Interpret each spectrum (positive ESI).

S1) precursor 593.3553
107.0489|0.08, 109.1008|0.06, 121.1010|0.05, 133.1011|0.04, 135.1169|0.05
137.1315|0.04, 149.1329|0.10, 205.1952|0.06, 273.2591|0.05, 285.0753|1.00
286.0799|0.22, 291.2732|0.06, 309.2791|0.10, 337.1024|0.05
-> Ion formula probably C29H53O12+. A better scan would help confirm this. Retention 314 s.

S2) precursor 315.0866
105.0337|0.07 C7H5O+, 133.0652|0.02, 135.0445|0.02, 149.0591|0.15 C9H9O2+, 168.0054|0.12 C7H4O5+•
183.0277|0.02, 186.0145|0.04, 257.0428|0.03, 272.0680|0.16 C15H12O5+•, 273.0700|0.02
285.0393|0.02, 300.0631|0.76 C16H12O6+•, 301.0668|0.13, 302.0708|0.03, 315.0865|1.00 C17H15O6+ precursor
-> Tentatively Pectolinarigenin, COc1ccc(-c2cc(=O)c3c(O)c(OC)c(O)cc3o2)cc1 or a related isomer (C17H14O6, [M+H]+). Likely class: Flavonoids. (p = 0.53). Retention 335 s.

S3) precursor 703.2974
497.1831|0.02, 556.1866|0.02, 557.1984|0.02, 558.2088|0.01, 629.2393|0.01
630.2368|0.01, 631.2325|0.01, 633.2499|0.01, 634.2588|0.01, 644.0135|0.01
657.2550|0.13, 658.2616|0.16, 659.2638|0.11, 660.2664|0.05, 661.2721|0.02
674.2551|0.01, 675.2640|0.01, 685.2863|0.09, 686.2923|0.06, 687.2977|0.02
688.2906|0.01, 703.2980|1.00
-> Precursor loses H2O to 685.2863, C2H6O to 657.2550. Retention 384 s.

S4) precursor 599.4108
107.0862|0.10 C8H11+, 121.1016|0.16 C9H13+, 133.1009|0.12 C10H13+, 143.0862|0.10 C11H11+, 145.1008|0.18 C11H13+
151.0750|0.15 C9H11O2+, 157.1011|0.14 C12H13+, 159.1186|0.12, 165.0912|0.34 C10H13O2+, 167.1077|0.12 C10H15O2+
169.1033|0.10, 171.1177|0.14 C13H15+, 173.1320|0.11 C13H17+, 183.1175|0.13 C14H15+, 197.1331|0.10 C15H17+
203.1425|0.15 C14H19O+, 207.1375|0.14 C13H19O2+, 221.1538|0.44 C14H21O2+, 233.1546|0.36 C15H21O2+, 507.3470|0.69 C33H47O4+
508.3488|0.27, 599.4095|1.00 C40H55O4+ precursor
-> Ion formula probably C40H55O4+. (p = 0.79). Retention 410 s.

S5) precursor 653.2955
109.1010|0.05 C8H13+, 229.1418|0.08, 337.1041|1.00 C15H17N2O7+, 338.1090|0.12, 565.2534|0.12
566.2592|0.06, 594.2852|0.06, 633.4008|0.09, 638.2867|0.05, 653.2953|0.42 C37H41N4O7+ precursor
-> Ion formula probably C37H41N4O7+. A better scan would help confirm this. (p = 0.69). Retention 475 s.

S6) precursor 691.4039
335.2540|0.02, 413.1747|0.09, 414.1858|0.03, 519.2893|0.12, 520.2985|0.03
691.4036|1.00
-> Ion formula probably C36H60NaO11+. A better scan would help confirm this. Retention 478 s.

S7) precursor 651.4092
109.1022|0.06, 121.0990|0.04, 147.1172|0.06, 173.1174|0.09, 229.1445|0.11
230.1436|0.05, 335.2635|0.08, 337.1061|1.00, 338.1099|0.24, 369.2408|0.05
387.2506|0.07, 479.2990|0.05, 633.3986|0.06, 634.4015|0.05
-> Low-mass fragments fit 173.1174 C9H17O3+, 147.1172 C11H15+. Retention 481 s.

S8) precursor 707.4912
133.0860|0.02 C6H13O3+, 247.2046|0.03, 707.4930|1.00 C35H72NaO12+ precursor
-> C35H72NaO12+; most likely C35H72O12 as [M+Na]+. No structure assigned. Likely class: Organooxygen compounds. This ion alone may not settle the call. (p = 0.82). Retention 485 s.

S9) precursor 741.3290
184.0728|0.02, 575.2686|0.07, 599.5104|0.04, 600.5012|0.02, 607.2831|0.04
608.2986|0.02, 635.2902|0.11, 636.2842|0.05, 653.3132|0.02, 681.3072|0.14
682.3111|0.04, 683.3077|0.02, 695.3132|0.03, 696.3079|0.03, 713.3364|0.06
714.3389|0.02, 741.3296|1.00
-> Precursor loses CO to 713.3364, CH3NO to 696.3079, C2H4O2 to 681.3072. Retention 533 s.

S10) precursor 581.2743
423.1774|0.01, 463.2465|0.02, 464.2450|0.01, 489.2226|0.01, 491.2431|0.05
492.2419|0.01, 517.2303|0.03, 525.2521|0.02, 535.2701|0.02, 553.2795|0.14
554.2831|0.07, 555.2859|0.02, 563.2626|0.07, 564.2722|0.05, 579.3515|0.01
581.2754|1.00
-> C34H37N4O5+; most likely C34H36N4O5 as [M+H]+. No structure assigned. Retention 537 s.

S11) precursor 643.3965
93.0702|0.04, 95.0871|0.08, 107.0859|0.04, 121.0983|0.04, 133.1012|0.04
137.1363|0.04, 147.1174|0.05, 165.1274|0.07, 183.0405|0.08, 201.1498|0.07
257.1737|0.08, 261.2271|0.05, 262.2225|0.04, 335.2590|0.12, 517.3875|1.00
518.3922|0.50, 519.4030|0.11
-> Low-mass fragments fit 165.1274 C11H17O+, 147.1174 C11H15+. Retention 541 s.

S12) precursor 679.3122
337.1034|0.04, 365.1357|0.10 C17H21N2O7+, 366.1407|0.02, 474.2037|0.03, 487.2095|0.06
517.2228|0.07, 527.2000|0.03, 545.2585|0.05, 563.2628|0.11 C31H37N3O7+•, 564.2686|0.03
573.2512|1.00 C35H33N4O4+, 574.2543|0.35, 575.2578|0.08, 591.2668|0.04, 601.2483|0.18 C38H35NO6+•
602.2472|0.07, 603.2550|0.02, 619.2880|0.04, 633.2720|0.87 C37H37N4O6+, 634.2722|0.36
635.2810|0.08, 679.3121|0.32 C39H43N4O7+ precursor
-> Ion formula probably C39H43N4O7+. Likely class: Tetrapyrroles and derivatives. (p = 0.70). Retention 566 s.

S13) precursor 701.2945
523.1777|0.01, 533.2566|0.02, 541.1866|0.03 C31H26N4NaO4+, 542.1944|0.02, 555.1931|0.01
556.2103|0.06, 557.2114|0.03, 573.4903|0.01, 575.5019|0.02, 593.2806|0.03 C38H38N2NaO3+
594.2774|0.02, 613.2401|0.03, 655.2698|0.01, 656.2599|0.14 C37H37N4NaO6+•, 657.2679|0.09 C37H38N4NaO6+
658.2665|0.05 C38H39N2NaO7+•, 701.2936|1.00 C39H42N4NaO7+ precursor
-> Ion formula probably C39H42N4NaO7+. Likely class: Tetrapyrroles and derivatives. This ion alone may not settle the call. (p = 0.69). Retention 566 s.

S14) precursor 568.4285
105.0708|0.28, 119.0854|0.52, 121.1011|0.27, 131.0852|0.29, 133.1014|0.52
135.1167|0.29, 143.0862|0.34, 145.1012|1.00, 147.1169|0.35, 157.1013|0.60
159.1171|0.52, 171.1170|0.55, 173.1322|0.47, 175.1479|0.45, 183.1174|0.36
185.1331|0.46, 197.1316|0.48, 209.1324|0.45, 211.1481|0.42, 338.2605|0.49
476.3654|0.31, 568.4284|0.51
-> Formula candidates: C36H59NO2P+ (91% of fragment height). Low-mass fragments fit 173.1322 C13H17+, 171.1170 C13H15+, 159.1171 C12H15+, 157.1013 C12H13+, 147.1169 C11H15+, 145.1012 C11H13+, 143.0862 C11H11+, 135.1167 C10H15+, 133.1014 C10H13+, 121.1011 C9H13+, 119.0854 C9H11+. Retention 580 s.

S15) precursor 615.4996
95.0852|0.08 C7H11+, 109.1021|0.10 C8H13+, 119.0865|0.07 C9H11+, 121.1013|0.12 C9H13+, 123.1170|0.12 C9H15+
133.1015|0.08 C10H13+, 135.1171|0.13 C10H15+, 147.1164|0.10 C11H15+, 149.1328|0.17 C11H17+, 161.1326|0.07 C12H17+
173.1336|0.09 C13H17+, 175.1471|0.07, 259.2076|0.14, 261.2199|0.22, 263.2397|0.07
335.2582|0.38 C21H35O3+, 336.2595|0.10, 337.2727|0.41, 523.4491|0.09, 597.4878|0.24 C39H65O4+
598.4902|0.16, 615.4976|1.00 C39H67O5+ precursor
-> The ion is C39H67O5+. Likely class: Glycerolipids. (p = 1.00). Retention 598 s.

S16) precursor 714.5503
95.0870|0.04, 184.0735|0.06, 233.2281|0.05, 245.2276|0.05 C18H29+, 250.2538|0.14 C17H32N+
254.2441|0.05, 262.2532|1.00 C18H32N+, 263.2562|0.20, 272.2579|0.05, 277.1821|0.04
280.2607|0.15, 281.2711|0.05, 504.4762|0.08, 516.4761|0.25, 517.4781|0.13 C38H61+
518.4952|0.09 C34H64NO2+, 534.4858|0.16, 535.4884|0.09 C38H63O+, 575.5012|0.44, 576.5068|0.13
696.5452|0.08, 711.4313|0.10
-> Tentatively the lipid HexCer 34:2;O3 (C40H75NO9, [M+H]+). (p = 0.53). Retention 599 s.

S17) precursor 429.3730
135.0773|0.03, 137.0959|0.04 C9H13O+, 139.0774|0.04, 149.0962|0.11 C10H13O+, 163.1119|0.08 C11H15O+
164.0839|0.09, 165.0907|1.00 C10H13O2+, 166.0965|0.10, 175.1110|0.04, 177.0907|0.15 C11H13O2+
187.1139|0.03, 187.1476|0.03, 189.1276|0.03, 191.1074|0.14 C12H15O2+, 201.1231|0.03
205.1216|0.13, 219.1370|0.07, 233.1539|0.05 C15H21O2+, 247.1710|0.04, 261.1837|0.03
289.2144|0.03, 429.3735|0.15 C29H49O2+ precursor
-> C29H49O2+; most likely C29H48O2 as [M+H]+. No structure assigned. Likely class: Prenol lipids. (p = 0.73). Retention 668 s.
Chance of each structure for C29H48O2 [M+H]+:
  C=C(C)CCCC(C)CCCC(C)CCCC1(C)CCc2c(C)c(O)c(C)c(C)c2O1, p=0.30
  C=C(C)C(CCC(C)CCCC(C)C)CCC1(C)CCc2c(C)c(O)c(C)c(C)c2O1, p=0.03
  other, p=0.67

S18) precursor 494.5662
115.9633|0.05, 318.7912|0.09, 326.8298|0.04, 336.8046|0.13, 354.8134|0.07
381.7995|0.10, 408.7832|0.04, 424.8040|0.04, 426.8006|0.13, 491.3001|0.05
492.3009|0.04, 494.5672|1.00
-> Likely inorganic or metal-containing ion. (p = 0.80). Retention 679 s.

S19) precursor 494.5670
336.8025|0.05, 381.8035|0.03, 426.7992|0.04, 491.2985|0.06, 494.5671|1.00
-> Likely inorganic or metal-containing ion. (p = 0.80). Retention 706 s.

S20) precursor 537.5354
254.2459|0.02, 281.2947|0.14 C18H37N2+, 282.2787|1.00 C18H36NO+, 283.2822|0.16, 299.3047|0.23
300.3094|0.04, 535.3219|0.06, 537.5381|0.05 C34H69N2O2+ precursor
-> Tentatively N-[2-(hexadecanoylamino)ethyl]hexadecanamide, CCCCCCCCCCCCCCCC(=O)NCCNC(=O)CCCCCCCCCCCCCCC or a related isomer (C34H68N2O2, [M+H]+). Likely class: Fatty Acyls. (p = 0.64). Retention 720 s.
Chance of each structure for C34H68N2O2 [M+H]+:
  N-[2-(hexadecanoylamino)ethyl]hexadecanamide, CCCCCCCCCCCCCCCC(=O)NCCNC(=O)CCCCCCCCCCCCCCC, p=0.64
  other, p=0.36

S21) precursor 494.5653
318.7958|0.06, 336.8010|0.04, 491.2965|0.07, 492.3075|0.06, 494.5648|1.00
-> Ion formula probably C34H72N+. A better scan would help confirm this. Retention 721 s.

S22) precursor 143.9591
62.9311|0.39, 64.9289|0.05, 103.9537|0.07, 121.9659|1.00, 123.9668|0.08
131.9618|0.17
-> Likely inorganic or metal-containing ion. (p = 0.80). Retention 767 s.

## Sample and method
Source given for the study: food metagenome
Mass spectrometer: maXis
Study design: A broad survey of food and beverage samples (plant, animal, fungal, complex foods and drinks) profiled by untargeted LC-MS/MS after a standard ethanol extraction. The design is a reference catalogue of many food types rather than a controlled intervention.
Extract: ethanol-water (19:1)
Food category: food_source_plant
Setting: solid material, frozen
Material: Marjoram
Method: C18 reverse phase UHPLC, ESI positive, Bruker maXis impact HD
Project: GFOP - Food - Beverage - Data set 1
Keywords: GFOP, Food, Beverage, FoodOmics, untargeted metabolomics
